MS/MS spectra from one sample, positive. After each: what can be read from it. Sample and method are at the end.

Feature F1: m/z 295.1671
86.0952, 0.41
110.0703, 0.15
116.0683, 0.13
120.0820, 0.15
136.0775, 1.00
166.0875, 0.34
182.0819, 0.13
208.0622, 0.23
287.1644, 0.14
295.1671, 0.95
C15H23N2O4+; most likely C15H22N2O4 as [M+H]+. No structure assigned. Likely class: Carboxylic acids and derivatives. Confidence 0.80. Elutes at 119 s.
Assigned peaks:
m/z 86.0952 C5H12N+
m/z 120.0820 C8H10N+
m/z 136.0775 C8H10NO+
m/z 166.0875 C9H12NO2+
m/z 182.0819 C9H12NO3+
m/z 208.0622 C10H10NO4+ (C5H13N lost)
m/z 295.1671 C15H23N2O4+ (precursor)
Candidates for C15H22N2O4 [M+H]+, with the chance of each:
H-Tyr-Leu-OH, CC(C)CC(NC(=O)C(N)Cc1ccc(O)cc1)C(=O)O 7%
H-Leu-Tyr-OH, CC(C)CC(N)C(=O)NC(Cc1ccc(O)cc1)C(=O)O 4%
not listed 89%

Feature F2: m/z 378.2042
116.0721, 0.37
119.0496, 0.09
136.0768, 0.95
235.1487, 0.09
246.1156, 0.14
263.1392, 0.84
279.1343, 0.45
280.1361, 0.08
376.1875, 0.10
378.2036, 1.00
Tentatively Val-Tyr-Pro, CC(C)C(N)C(=O)NC(Cc1ccc(O)cc1)C(=O)N1CCCC1C(=O)O or a related isomer (C19H27N3O5, [M+H]+). Likely class: Carboxylic acids and derivatives. Confidence 0.52. Elutes at 120 s.
Assigned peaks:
m/z 116.0721 C5H10NO2+
m/z 119.0496 C8H7O+
m/z 136.0768 C8H10NO+
m/z 235.1487 C18H19+
m/z 263.1392 C14H19N2O3+
m/z 279.1343 C14H19N2O4+ (C5H9NO lost)
m/z 378.2036 C19H28N3O5+ (precursor)
Candidates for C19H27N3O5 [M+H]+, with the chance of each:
Val-Tyr-Pro, CC(C)C(N)C(=O)NC(Cc1ccc(O)cc1)C(=O)N1CCCC1C(=O)O 13%
NCCCCC(=O)NC(Cc1ccc(O)cc1)C(=O)N1CCCC1C(=O)O (in silico) 11%
Tyr-Val-Pro, CC(C)C(NC(=O)C(N)Cc1ccc(O)cc1)C(=O)N1CCCC1C(=O)O 7%
not listed 69%

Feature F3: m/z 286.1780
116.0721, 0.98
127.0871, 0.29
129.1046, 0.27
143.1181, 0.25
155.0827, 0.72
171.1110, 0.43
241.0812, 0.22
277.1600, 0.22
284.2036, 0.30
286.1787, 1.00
Composition C13H24N3O4+; not identified further. This scan alone may not settle the call. Elutes at 121 s.

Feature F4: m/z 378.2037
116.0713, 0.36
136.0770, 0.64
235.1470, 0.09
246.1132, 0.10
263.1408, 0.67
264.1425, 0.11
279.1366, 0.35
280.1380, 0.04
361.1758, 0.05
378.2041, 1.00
Tentatively Val-Tyr-Pro, CC(C)C(N)C(=O)NC(Cc1ccc(O)cc1)C(=O)N1CCCC1C(=O)O or a related isomer (C19H27N3O5, [M+H]+). Likely class: Carboxylic acids and derivatives. Confidence 0.52. Elutes at 121 s.
Assigned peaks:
m/z 116.0713 C5H10NO2+
m/z 136.0770 C8H10NO+
m/z 246.1132 C14H16NO3+
m/z 263.1408 C14H19N2O3+
m/z 279.1366 C14H19N2O4+ (C5H9NO lost)
m/z 361.1758 C19H25N2O5+ (NH3 lost)
m/z 378.2041 C19H28N3O5+ (precursor)
Candidates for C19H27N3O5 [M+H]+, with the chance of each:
Val-Tyr-Pro, CC(C)C(N)C(=O)NC(Cc1ccc(O)cc1)C(=O)N1CCCC1C(=O)O 13%
NCCCCC(=O)NC(Cc1ccc(O)cc1)C(=O)N1CCCC1C(=O)O (in silico) 11%
Tyr-Val-Pro, CC(C)C(NC(=O)C(N)Cc1ccc(O)cc1)C(=O)N1CCCC1C(=O)O 7%
not listed 69%

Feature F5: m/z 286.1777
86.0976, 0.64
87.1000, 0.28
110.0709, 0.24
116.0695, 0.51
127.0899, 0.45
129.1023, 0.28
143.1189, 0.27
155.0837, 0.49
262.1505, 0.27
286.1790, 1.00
Composition C13H24N3O4+; not identified further. This scan alone may not settle the call. Elutes at 122 s.

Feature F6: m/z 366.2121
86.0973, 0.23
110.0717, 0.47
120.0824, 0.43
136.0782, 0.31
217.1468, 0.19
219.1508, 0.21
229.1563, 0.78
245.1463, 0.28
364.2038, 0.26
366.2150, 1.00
Best ion formula, uncertain: C17H28N5O4+. This scan alone may not settle the call. Confidence 0.71. Elutes at 122 s.
Assigned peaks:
m/z 86.0973 C5H12N+
m/z 110.0717 C5H8N3+
m/z 120.0824 C8H10N+
m/z 219.1508 C13H19N2O+
m/z 229.1563 C11H21N2O3+
m/z 366.2150 C17H28N5O4+ (precursor)
Candidates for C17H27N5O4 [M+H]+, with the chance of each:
CCC(C)C(NC(=O)C1CCCN1C(=O)C(N)Cc1cnc[nH]1)C(=O)O 13%
CC(C)CC(NC(=O)C1CCCN1C(=O)C(N)Cc1cnc[nH]1)C(=O)O 10%
COC(=O)C(NC(=O)C1CCCN1C(=O)C(N)Cc1cnc[nH]1)C(C)C (in silico) 3%
not listed 74%

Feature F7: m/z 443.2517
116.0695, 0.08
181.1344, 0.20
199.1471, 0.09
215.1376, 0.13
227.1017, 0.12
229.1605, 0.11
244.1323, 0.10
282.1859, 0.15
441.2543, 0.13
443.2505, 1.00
C20H35N4O7+; most likely C20H34N4O7 as [M+H]+. No structure assigned. This scan alone may not settle the call. Confidence 0.75. Elutes at 122 s.
Assigned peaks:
m/z 181.1344 C10H17N2O+
m/z 215.1376 C10H19N2O3+
m/z 229.1605 C16H21O+
m/z 244.1323 C10H18N3O4+
m/z 282.1859 C19H24NO+
m/z 443.2505 C20H35N4O7+ (precursor)

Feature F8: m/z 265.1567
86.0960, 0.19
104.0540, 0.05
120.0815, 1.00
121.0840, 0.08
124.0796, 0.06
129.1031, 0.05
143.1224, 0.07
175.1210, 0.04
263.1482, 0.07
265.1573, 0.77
C14H21N2O3+; most likely C14H20N2O3 as [M+H]+. No structure assigned. Likely class: Carboxylic acids and derivatives. This scan alone may not settle the call. Confidence 0.92. Elutes at 123 s.
Assigned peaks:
m/z 86.0960 C5H12N+
m/z 120.0815 C8H10N+
m/z 129.1031 C6H13N2O+
m/z 265.1573 C14H21N2O3+ (precursor)

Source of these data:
Organism or sample type: Mus musculus
Mass spectrometer: maXis
Preparation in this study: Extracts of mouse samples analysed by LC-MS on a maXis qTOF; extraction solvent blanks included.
Genotype: Cd8a knockout
Model: MUP-uPA
Dataset: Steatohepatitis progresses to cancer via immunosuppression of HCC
